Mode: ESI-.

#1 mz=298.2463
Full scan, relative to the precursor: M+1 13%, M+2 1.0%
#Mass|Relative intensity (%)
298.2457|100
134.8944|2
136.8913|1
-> The ion is C18H33O3-. The selected precursor is its M+1 isotope peak. It comes off at 5.8 min. Energy setting: 30.

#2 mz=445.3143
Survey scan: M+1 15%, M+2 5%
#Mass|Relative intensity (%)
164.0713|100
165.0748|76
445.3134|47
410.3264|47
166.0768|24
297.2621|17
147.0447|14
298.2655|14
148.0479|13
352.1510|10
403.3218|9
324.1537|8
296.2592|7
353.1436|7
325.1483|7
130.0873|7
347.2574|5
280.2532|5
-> The ion is C27H42NO4-. The selected precursor is its M+1 isotope peak. It comes off at 5.8 min. Energy setting: 30.

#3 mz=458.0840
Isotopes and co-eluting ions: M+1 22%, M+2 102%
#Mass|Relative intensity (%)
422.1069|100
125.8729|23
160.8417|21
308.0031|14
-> Mass differences fit HCl to 422.1069. Tentative formulas, best first: C24H23Cl2NO2P- (55% of fragment height). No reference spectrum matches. It comes off at 5.8 min. Energy setting: 30.

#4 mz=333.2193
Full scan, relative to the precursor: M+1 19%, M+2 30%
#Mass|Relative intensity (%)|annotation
297.2426|100|C18H33O3- (HCl lost)
253.0506|11|
-> The ion is C18H34ClO3-. (p = 0.98). It comes off at 5.8 min. Energy setting: 30.
Ranked candidates for C18H34O3 [M+Cl]-: FA 18:1+1O, CCCCCCCCC1OC1CCCCCCCC(=O)O 30%; something else 70%

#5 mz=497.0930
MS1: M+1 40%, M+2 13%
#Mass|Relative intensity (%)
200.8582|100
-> Reads as inorganic or metal-containing ion. (p = 0.80). It comes off at 5.8 min. Energy setting: 30.

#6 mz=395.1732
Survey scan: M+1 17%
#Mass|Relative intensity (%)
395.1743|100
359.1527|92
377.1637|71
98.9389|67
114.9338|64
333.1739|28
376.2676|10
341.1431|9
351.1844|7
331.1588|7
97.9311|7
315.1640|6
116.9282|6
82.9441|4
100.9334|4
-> Mass differences fit H2O to 377.1637, 2 H2O to 359.1527. No formula scored well. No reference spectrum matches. It comes off at 5.8 min. Energy setting: 30.

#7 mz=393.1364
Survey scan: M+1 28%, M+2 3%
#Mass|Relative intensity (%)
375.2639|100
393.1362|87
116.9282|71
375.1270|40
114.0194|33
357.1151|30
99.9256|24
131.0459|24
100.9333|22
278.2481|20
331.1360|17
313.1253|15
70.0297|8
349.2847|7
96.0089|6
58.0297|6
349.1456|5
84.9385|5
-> Mass differences fit H2O to 375.1270, 2 H2O to 357.1151. By mass alone: 114.0194 C4H4NO3-, 96.0089 C4H2NO2-, 70.0297 C3H4NO-, 58.0297 C2H4NO-. No formula scored well. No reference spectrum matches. It comes off at 5.8 min. Energy setting: 30.

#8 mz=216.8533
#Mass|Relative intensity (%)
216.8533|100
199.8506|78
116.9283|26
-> Reads as inorganic or metal-containing ion. (p = 0.80). It comes off at 5.8 min. Energy setting: 30.

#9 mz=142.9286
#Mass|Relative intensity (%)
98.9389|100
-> Reads as inorganic or metal-containing ion. (p = 0.80). It comes off at 5.8 min. Energy setting: 30.

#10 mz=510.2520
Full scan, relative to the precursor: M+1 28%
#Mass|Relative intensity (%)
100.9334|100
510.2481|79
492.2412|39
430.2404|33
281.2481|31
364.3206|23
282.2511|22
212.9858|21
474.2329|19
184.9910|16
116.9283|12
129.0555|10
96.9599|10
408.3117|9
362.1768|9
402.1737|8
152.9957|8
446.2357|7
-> Mass differences fit H2O to 492.2412. By mass alone: 129.0555 C6H9O3-. No formula scored well. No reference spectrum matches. It comes off at 5.8 min. Energy setting: 30.

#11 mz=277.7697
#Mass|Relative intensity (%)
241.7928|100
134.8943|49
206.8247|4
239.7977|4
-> Reads as inorganic or metal-containing ion. (p = 0.80). It comes off at 5.8 min. Energy setting: 30.

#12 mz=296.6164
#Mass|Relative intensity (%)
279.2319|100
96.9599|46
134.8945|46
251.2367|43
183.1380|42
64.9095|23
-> Reads as inorganic or metal-containing ion. This scan alone may not settle the call. (p = 0.78) The spectrum may be mixed. It comes off at 5.8 min. Energy setting: 30.

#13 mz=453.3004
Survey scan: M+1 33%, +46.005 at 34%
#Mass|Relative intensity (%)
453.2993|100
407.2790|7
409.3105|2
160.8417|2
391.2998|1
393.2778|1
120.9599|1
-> Best ion formula, uncertain: C29H41O4-. It comes off at 5.8 min. Energy setting: 30.

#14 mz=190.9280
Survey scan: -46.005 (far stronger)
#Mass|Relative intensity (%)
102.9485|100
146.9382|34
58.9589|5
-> Reads as inorganic or metal-containing ion. (p = 0.80). It comes off at 5.9 min. Energy setting: 30.

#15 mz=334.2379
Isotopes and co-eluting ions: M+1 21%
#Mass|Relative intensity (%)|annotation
74.0246|100|C2H4NO2-
334.2377|48|C20H32NO3- (precursor)
72.0454|5|C3H6NO-
-> Tentatively the lipid FA 18:3 amide of glycine (C20H33NO3, [M-H]-). (p = 0.57). It comes off at 5.9 min. Energy setting: 30.

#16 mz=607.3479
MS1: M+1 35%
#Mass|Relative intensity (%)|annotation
431.3152|100|C27H43O4-
113.0242|74|C5H5O3-
607.3475|36|C33H51O10- (precursor)
175.0247|28|C6H7O6-
116.9284|18|
85.0293|16|C4H5O2-
545.3481|12|C32H49O7- (CH2O3 lost)
75.0087|11|C2H3O3-
99.0087|10|C4H3O3-
117.9288|10|
304.2640|9|
560.5027|8|
117.0192|7|C4H5O4-
103.0035|6|C3H3O4-
561.5072|6|
157.0141|6|C6H5O5-
71.0138|6|C3H3O2-
432.3210|5|
-> Best ion formula, uncertain: C33H51O10-. (p = 0.74). It comes off at 5.9 min. Energy setting: 30.

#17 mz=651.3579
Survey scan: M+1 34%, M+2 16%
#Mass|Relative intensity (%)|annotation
281.2479|100|C18H33O2-
341.1077|59|C12H21O11-
295.2634|55|C19H35O2-
113.0241|38|C5H5O3-
87.0087|33|C3H3O3-
89.0242|24|C3H5O3-
179.0558|23|C6H11O6-
323.0988|19|
161.0452|18|C6H9O5-
71.0137|14|C3H3O2-
101.0243|14|C4H5O3-
323.2591|13|C20H35O3-
119.0350|12|C4H7O4-
465.3026|12|
143.0346|9|C6H7O4-
457.3285|9|
116.9287|8|
85.0294|6|C4H5O2-
-> [M+HCOO]- of C30H54O12; a weak lead is CCCCCCCCC=CCCCCCCCC(=O)OCC1OC(OC2OC(CO)C(O)C(O)C2O)C(O)C(O)C1O or something close to it. (p = 0.52). It comes off at 5.9 min. Energy setting: 30.
Ranked candidates for C30H54O12 [M+HCOO]-: CCCCCCCCC=CCCCCCCCC(=O)OCC1OC(CO)(OC2OC(CO)C(O)C(O)C2O)C(O)C1O 10%; CCCCCCCCC=CCCCCCCCC(=O)OCC1OC(OC2(CO)OC(CO)C(O)C2O)C(O)C(O)C1O 6%; CCCCCCCCC=CCCCCCCCC(=O)OCC1OC(OC2OC(CO)C(O)C(O)C2O)C(O)C(O)C1O 4%; CCCCCCCCC=CCCCCCCCC(=O)OCC1(OC2OC(CO)C(O)C(O)C2O)OC(CO)C(O)C1O 4%; something else 76%

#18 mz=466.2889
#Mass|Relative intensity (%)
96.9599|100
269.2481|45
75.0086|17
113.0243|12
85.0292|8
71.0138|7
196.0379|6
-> By mass alone: 113.0243 C5H5O3-, 85.0292 C4H5O2-, 75.0086 C2H3O3-, 71.0138 C3H3O2-. No formula scored well. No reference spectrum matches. The spectrum may be mixed. It comes off at 5.9 min. Energy setting: 30.

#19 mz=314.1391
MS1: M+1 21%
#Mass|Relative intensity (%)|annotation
314.1388|100|C18H20NO4- (precursor)
152.0350|15|C7H6NO3-
149.0968|4|C10H13O-
116.9276|4|
100.9335|3|
267.2683|2|
297.7803|2|
101.9335|2|
270.7937|1|
268.2728|1|
201.8599|1|
145.9228|1|
129.8920|1|
178.1857|1|
211.2037|1|
114.9334|1|
61.9164|1|
-> Ion C18H20NO4-, likely [M-H]- of C18H21NO4; structure open. (p = 0.90). It comes off at 5.9 min. Energy setting: 30.
Ranked candidates for C18H21NO4 [M-H]-: Cc1cc([N+](=O)[O-])cc(Cc2cc(C(C)(C)C)ccc2O)c1O (in silico) 12%; something else 88%

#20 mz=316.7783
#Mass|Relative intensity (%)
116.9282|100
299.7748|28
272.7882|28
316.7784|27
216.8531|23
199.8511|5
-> Reads as inorganic or metal-containing ion. (p = 0.80). It comes off at 5.9 min. Energy setting: 30.

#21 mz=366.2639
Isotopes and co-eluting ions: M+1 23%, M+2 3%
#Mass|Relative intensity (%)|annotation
336.2534|100|C20H34NO3- (CH2O lost)
74.0246|43|C2H4NO2-
366.2639|42|C21H36NO4- (precursor)
304.2636|39|C20H34NO- (CH2O3 lost)
318.2429|36|C20H32NO2- (CH4O2 lost)
104.0351|19|C3H6NO3-
292.2639|18|C19H34NO- (C2H2O3 lost)
261.2216|7|C18H29O-
-> Tentatively the lipid FA 18:2 amide of serine (C21H37NO4, [M-H]-). (p = 0.65). It comes off at 6.0 min. Energy setting: 30.

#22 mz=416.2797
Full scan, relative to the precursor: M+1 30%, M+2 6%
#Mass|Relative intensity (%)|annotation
180.0662|100|C9H10NO3-
416.2794|84|C25H38NO4- (precursor)
372.2897|29|C24H38NO2- (CO2 lost)
107.0500|8|C7H7O-
216.8530|6|
264.2332|6|C17H30NO-
163.0395|5|C9H7O3-
380.1641|5|
-> Tentatively the lipid FA 16:1 amide of tyrosine (C25H39NO4, [M-H]-). (p = 0.60). It comes off at 6.0 min. Energy setting: 30.

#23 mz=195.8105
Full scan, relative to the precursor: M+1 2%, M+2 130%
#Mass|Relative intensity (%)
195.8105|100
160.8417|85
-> Reads as inorganic or metal-containing ion. (p = 0.80). It comes off at 6.0 min. Energy setting: 30.

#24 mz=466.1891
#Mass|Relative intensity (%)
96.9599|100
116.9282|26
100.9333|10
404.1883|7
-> Tentative formulas, best first: C23H32NO7S- (56% of fragment height). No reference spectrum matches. The spectrum may be mixed. It comes off at 6.0 min. Energy setting: 30.

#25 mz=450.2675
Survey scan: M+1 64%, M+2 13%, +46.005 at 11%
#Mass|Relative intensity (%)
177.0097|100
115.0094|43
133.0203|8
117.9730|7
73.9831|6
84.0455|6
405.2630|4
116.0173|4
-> By mass alone: 84.0455 C4H6NO-. No formula scored well. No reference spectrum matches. It comes off at 6.0 min. Energy setting: 30.

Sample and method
Source: Mus musculus
MS platform: Thermo Orbitrap Exploris 120
Extract: 80% methanol-water
Treatment: sodium fluoride (gavage)
Material: ileal contents
Time: 8 weeks
Strain: C57BL/6J
Dose: 24 mg/kg
Study: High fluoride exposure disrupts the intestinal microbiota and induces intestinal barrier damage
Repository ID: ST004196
